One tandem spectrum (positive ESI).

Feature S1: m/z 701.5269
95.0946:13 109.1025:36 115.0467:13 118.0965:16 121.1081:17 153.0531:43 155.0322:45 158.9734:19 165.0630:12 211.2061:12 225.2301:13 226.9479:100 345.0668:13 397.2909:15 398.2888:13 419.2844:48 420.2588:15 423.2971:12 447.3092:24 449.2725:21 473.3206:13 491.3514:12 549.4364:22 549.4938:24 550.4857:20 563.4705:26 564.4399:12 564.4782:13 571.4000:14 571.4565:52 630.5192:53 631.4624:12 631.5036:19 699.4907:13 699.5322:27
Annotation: Low-mass fragments fit 118.0965 C4H12N3O+, 109.1025 C8H13+. RT = 10.1 min

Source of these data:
Source given for the study: animalia
Instrument: maXis
Preparation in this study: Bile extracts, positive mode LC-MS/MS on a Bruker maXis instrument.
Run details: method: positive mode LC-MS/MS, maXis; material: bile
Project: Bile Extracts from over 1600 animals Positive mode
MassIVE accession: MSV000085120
